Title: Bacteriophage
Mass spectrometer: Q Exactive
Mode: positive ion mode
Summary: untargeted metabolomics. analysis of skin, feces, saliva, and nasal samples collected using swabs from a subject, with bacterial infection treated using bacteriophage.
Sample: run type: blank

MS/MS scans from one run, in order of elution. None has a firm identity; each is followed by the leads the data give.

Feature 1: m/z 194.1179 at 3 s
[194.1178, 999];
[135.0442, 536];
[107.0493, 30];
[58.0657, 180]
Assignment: C11H16NO2+; most likely C11H16NO2 as [M]+. No structure assigned.
Assigned peaks: 58.0657: C3H8N+; 107.0493: C7H7O+ (C4H9NO lost); 135.0442: C8H7O2+ (C3H9N lost); 194.1178: C11H16NO2+ precursor
Possible structures for C11H16NO2 [M]+ (probability): (4-carboxyphenyl)methyl-trimethylazanium, C[N+](C)(C)Cc1ccc(C(=O)O)cc1 (0.52); (3-carboxyphenyl)methyl-trimethylazanium, C[N+](C)(C)Cc1cccc(C(=O)O)c1 (0.06); other (0.42)

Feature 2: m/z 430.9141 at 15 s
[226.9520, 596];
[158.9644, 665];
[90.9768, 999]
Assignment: Probably not a sample metabolite as such: salt cluster ion, C6H6O12Na7+.

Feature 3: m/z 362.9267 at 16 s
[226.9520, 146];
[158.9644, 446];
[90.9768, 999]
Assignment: Probably not a sample metabolite as such: salt cluster ion, C5H5O10Na6+.

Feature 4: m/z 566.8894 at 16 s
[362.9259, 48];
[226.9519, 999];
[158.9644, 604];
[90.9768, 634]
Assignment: Likely inorganic or metal-containing ion.

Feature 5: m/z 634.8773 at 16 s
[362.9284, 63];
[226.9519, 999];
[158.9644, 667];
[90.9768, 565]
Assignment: Likely inorganic or metal-containing ion.

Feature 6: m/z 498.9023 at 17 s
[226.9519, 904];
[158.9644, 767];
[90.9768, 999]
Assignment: Probably not a sample metabolite as such: salt cluster ion, C7H3O10F6Na6+.

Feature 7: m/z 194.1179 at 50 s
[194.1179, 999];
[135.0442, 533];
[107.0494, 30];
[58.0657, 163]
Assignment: C11H16NO2+; most likely C11H16NO2 as [M]+. No structure assigned.
Assigned peaks: 58.0657: C3H8N+; 107.0494: C7H7O+ (C4H9NO lost); 135.0442: C8H7O2+ (C3H9N lost); 194.1179: C11H16NO2+ precursor
Possible structures for C11H16NO2 [M]+ (probability): (4-carboxyphenyl)methyl-trimethylazanium, C[N+](C)(C)Cc1ccc(C(=O)O)cc1 (0.52); (3-carboxyphenyl)methyl-trimethylazanium, C[N+](C)(C)Cc1cccc(C(=O)O)c1 (0.06); other (0.42)

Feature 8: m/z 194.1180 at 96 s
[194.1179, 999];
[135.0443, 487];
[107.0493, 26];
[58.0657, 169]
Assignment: C11H16NO2+; most likely C11H16NO2 as [M]+. No structure assigned.
Assigned peaks: 58.0657: C3H8N+; 107.0493: C7H7O+ (C4H9NO lost); 135.0443: C8H7O2+ (C3H9N lost); 194.1179: C11H16NO2+ precursor
Possible structures for C11H16NO2 [M]+ (probability): (4-carboxyphenyl)methyl-trimethylazanium, C[N+](C)(C)Cc1ccc(C(=O)O)cc1 (0.52); (3-carboxyphenyl)methyl-trimethylazanium, C[N+](C)(C)Cc1cccc(C(=O)O)c1 (0.06); other (0.42)

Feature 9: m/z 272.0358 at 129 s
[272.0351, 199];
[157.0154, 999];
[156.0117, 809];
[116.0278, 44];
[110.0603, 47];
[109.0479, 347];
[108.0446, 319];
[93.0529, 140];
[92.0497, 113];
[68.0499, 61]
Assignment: Tentative composition C9H11N4O2S2+. What was isolated is the M+1 isotope of that ion.

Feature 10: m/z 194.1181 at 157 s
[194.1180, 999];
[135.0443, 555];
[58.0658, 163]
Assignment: C11H16NO2+; most likely C11H16NO2 as [M]+. No structure assigned.
Assigned peaks: 58.0658: C3H8N+; 135.0443: C8H7O2+ (C3H9N lost); 194.1180: C11H16NO2+ precursor
Possible structures for C11H16NO2 [M]+ (probability): (4-carboxyphenyl)methyl-trimethylazanium, C[N+](C)(C)Cc1ccc(C(=O)O)cc1 (0.52); (3-carboxyphenyl)methyl-trimethylazanium, C[N+](C)(C)Cc1cccc(C(=O)O)c1 (0.06); other (0.42)

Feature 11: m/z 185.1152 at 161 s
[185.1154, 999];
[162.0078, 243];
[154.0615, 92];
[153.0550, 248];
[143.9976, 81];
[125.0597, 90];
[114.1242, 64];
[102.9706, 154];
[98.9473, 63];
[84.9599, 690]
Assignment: No formula scored well. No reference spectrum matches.

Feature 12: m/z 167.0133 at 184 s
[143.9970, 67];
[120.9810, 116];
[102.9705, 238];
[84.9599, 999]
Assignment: Likely inorganic or metal-containing ion.

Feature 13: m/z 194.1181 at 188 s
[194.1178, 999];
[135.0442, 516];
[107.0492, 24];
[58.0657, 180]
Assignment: C11H16NO2+; most likely C11H16NO2 as [M]+. No structure assigned.
Assigned peaks: 58.0657: C3H8N+; 107.0492: C7H7O+ (C4H9NO lost); 135.0442: C8H7O2+ (C3H9N lost); 194.1178: C11H16NO2+ precursor
Possible structures for C11H16NO2 [M]+ (probability): (4-carboxyphenyl)methyl-trimethylazanium, C[N+](C)(C)Cc1ccc(C(=O)O)cc1 (0.52); (3-carboxyphenyl)methyl-trimethylazanium, C[N+](C)(C)Cc1cccc(C(=O)O)c1 (0.06); other (0.42)

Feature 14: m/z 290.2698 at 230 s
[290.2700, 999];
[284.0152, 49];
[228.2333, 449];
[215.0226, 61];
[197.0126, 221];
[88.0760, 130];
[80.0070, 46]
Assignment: Tentative composition C16H36NO3+. This scan alone may not settle the call.
Assigned peaks: 88.0760: C4H10NO+; 228.2333: C14H30NO+ (C2H6O2 lost); 290.2700: C16H36NO3+ precursor

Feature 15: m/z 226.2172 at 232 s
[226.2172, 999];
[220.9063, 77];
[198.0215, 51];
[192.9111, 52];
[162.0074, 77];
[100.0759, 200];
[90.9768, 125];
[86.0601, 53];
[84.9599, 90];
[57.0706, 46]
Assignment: The ion is C14H28NO+. This scan alone may not settle the call.
